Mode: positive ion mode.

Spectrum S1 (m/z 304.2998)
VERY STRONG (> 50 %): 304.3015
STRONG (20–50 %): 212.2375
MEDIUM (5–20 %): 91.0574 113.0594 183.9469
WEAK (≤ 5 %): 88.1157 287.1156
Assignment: Ion formula probably C21H38N+. A better scan would help confirm this. Eluted at 1.2 min.

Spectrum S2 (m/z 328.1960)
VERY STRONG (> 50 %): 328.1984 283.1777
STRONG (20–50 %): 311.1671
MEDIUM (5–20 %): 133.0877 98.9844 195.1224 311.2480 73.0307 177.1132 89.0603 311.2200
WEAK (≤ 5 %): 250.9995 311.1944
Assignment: Ion formula probably C13H30NO8+. A better scan would help confirm this. Eluted at 1.2 min.

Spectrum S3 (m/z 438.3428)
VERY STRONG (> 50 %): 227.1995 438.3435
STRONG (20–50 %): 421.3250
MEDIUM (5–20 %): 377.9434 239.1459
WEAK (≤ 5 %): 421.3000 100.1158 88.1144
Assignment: Formula candidates: C22H48NO7+ (score 0.08, explains 36%). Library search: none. Eluted at 1.3 min.

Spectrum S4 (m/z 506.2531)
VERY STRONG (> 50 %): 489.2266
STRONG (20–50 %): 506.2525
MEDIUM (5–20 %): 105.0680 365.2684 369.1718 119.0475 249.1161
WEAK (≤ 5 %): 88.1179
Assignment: Ion formula probably C30H36NO6+. Eluted at 1.5 min.
Annotated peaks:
- 506.2525 = C30H36NO6+ (precursor)
- 489.2266 = C30H33O6+ loss of NH3

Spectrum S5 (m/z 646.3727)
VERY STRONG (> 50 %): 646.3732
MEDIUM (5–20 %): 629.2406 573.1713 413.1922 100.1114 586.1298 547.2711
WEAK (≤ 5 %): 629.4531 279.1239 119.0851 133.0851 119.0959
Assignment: Low-mass fragments fit 119.0851 C9H11+, 100.1114 C6H14N+. No formula scored well. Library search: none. Eluted at 1.5 min.

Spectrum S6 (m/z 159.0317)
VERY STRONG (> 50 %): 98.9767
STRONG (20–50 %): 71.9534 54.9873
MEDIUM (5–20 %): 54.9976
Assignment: Likely inorganic or metal-containing ion. Eluted at 1.6 min.

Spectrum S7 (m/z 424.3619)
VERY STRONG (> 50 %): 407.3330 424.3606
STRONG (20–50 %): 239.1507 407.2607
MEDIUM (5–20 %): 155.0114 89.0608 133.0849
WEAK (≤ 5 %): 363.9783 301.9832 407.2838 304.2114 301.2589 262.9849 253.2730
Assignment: Ion formula probably C22H50NO6+. This spectrum alone may not be enough to confirm it. Eluted at 1.8 min.

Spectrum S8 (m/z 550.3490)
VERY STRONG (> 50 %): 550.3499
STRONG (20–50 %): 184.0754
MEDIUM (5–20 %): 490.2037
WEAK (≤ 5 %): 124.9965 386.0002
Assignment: The ion is C27H53NO8P+. Eluted at 1.8 min.
Annotated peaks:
- 550.3499 = C27H53NO8P+ (precursor)
- 184.0754 = C12H10NO+

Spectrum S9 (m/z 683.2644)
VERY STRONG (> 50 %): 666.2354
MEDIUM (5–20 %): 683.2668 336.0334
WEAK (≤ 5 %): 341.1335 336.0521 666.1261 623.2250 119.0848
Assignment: Formula candidates: C37H39N4O9+ (score 0.11, explains 94%). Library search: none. Eluted at 1.8 min.

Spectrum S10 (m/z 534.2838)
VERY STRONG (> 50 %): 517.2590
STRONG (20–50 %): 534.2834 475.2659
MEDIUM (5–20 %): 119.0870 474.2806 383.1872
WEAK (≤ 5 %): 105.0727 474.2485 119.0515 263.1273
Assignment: Mass differences fit NH3 to 517.2590. Formula candidates: C33H41FNO2S+ (score 0.13, explains 95%). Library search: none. Eluted at 1.9 min.

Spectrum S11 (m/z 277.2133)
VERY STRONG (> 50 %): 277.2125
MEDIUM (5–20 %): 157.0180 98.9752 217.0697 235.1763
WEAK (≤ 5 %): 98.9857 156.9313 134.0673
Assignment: The ion is C16H30NaO2+. Another ion of the same compound would help confirm this. Eluted at 2.1 min.

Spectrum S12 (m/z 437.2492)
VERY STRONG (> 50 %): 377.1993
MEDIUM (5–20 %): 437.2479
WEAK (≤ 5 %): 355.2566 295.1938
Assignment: Ion formula probably C22H38NaO7+. Much of the strong signal is not assigned to this ion. Eluted at 2.2 min.

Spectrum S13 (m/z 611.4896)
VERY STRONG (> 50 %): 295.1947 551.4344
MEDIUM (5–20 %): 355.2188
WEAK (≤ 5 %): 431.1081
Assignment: Formula candidates: C42H63N2O+ (score 0.13, explains 71%). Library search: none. Eluted at 2.2 min.

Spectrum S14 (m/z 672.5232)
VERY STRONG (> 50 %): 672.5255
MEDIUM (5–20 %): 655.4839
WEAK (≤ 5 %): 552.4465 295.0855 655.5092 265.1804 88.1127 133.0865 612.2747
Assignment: Low-mass fragments fit 133.0865 C6H13O3+, 88.1127 C5H14N+. Formula candidates: C38H74NO6S+ (score 0.09, explains 82%). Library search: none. Eluted at 2.3 min.

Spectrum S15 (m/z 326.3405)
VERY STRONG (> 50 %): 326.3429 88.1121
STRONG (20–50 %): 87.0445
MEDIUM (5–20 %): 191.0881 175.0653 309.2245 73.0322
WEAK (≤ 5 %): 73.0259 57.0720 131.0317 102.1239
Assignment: Ion formula probably C21H44NO+. Eluted at 2.3 min.

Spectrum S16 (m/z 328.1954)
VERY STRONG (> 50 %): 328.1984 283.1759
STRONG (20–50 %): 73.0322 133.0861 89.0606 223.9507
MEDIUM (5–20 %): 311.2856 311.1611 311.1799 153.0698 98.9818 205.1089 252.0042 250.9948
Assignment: Tentatively O=COCCOCCOCCOCCOCCOCCO (C13H26O8, [M+NH4]+). A better scan would help confirm this. Eluted at 2.4 min.
Annotated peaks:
- 328.1984 = C13H30NO8+ (precursor)
- 283.1759 = C12H27O7+ loss of CH3NO
- 153.0698 = C12H9+
- 133.0861 = C6H13O3+
- 89.0606 = C4H9O2+
Structure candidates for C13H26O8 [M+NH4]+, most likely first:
- O=COCCOCCOCCOCCOCCOCCO, p=0.65
- not listed, p=0.35

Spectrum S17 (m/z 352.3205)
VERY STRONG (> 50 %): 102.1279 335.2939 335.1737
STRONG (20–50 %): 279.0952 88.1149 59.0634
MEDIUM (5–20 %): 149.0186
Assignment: Ion formula probably C22H42NO2+. Eluted at 2.4 min.

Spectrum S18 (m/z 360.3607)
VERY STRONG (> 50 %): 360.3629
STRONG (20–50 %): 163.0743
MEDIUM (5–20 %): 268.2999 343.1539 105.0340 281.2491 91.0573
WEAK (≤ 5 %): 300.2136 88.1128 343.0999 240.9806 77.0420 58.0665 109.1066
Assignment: The ion is C25H46N+. Eluted at 2.4 min.

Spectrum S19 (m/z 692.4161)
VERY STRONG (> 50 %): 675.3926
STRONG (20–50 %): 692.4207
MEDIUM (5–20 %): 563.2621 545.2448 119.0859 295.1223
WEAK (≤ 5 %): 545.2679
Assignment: Mass differences fit NH3 to 675.3926. Low-mass fragments fit 119.0859 C9H11+. No formula scored well. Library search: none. Eluted at 2.6 min.

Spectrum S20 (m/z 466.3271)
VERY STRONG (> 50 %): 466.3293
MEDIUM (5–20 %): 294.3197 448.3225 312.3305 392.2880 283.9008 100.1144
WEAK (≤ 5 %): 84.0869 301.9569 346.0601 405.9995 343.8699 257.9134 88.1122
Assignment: Ion formula probably C23H49NO6P+. This spectrum alone may not be enough to confirm it. Eluted at 2.8 min.

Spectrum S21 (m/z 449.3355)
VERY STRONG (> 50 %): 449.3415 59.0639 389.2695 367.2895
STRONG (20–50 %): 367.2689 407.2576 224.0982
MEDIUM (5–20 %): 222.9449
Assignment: The ion is C26H45N2O4+. Another ion of the same compound would help confirm this. Eluted at 3.0 min.

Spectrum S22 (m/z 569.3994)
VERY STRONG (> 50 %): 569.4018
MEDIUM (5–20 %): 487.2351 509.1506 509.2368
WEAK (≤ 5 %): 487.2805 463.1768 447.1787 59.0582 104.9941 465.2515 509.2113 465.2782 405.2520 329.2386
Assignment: Ion formula probably C30H58NaO8+. Another ion of the same compound would help confirm this. Eluted at 3.0 min.

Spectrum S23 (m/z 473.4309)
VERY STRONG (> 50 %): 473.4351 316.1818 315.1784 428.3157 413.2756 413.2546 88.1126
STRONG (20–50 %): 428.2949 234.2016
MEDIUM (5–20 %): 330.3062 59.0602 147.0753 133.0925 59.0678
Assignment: Low-mass fragments fit 88.1126 C5H14N+, 59.0602 C2H7N2+. No formula scored well. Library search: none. Eluted at 3.0 min.

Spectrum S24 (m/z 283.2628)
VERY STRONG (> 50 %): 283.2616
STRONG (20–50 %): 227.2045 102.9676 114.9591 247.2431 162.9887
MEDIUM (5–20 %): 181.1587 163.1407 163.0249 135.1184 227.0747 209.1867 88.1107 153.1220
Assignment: The ion is C18H35O2+. A better scan would help confirm this. Eluted at 3.0 min.

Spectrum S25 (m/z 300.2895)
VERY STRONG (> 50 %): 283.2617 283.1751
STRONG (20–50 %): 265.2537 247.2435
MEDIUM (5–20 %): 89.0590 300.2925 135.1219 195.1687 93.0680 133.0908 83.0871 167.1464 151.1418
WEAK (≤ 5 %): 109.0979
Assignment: A weak lead: FA 18:1, C18H34O2, [M+NH4]+. Eluted at 3.0 min.
Annotated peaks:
- 300.2925 = C18H38NO2+ (precursor)
- 283.2617 = C18H35O2+ loss of NH3
- 265.2537 = C18H33O+ loss of H2O + NH3
- 247.2435 = C18H31+ loss of 2 H2O + NH3

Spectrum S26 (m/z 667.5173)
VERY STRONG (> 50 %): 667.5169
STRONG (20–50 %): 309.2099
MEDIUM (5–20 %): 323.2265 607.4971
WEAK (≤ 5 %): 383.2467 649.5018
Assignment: Mass differences fit C2H4O2 to 607.4971. Formula candidates: C36H77O6P2+ (score 0.18, explains 92%). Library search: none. Eluted at 3.1 min.

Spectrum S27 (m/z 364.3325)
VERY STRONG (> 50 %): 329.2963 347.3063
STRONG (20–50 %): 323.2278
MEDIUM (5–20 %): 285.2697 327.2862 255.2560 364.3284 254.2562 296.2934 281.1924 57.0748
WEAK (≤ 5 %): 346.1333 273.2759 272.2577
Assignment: Mass differences fit NH3 to 347.3063, H2O + NH3 to 329.2963. No formula scored well. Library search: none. Eluted at 3.1 min.

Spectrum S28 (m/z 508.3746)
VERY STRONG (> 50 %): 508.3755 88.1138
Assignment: Ion formula probably C28H55KNO4+. Another ion of the same compound would help confirm this. Eluted at 3.3 min.

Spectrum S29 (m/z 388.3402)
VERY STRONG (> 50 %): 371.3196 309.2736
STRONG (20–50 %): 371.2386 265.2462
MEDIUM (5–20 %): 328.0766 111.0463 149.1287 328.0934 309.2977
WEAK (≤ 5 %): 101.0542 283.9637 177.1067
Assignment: The ion is C22H46NO4+. A better scan would help confirm this. Much of the strong signal is not assigned to this ion. Eluted at 3.4 min.

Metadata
Organism or sample type: Homo sapiens
Method: QTOF positive mode
Treatment: one hour after acute exercise
Material: subcutaneous adipose tissue
Title: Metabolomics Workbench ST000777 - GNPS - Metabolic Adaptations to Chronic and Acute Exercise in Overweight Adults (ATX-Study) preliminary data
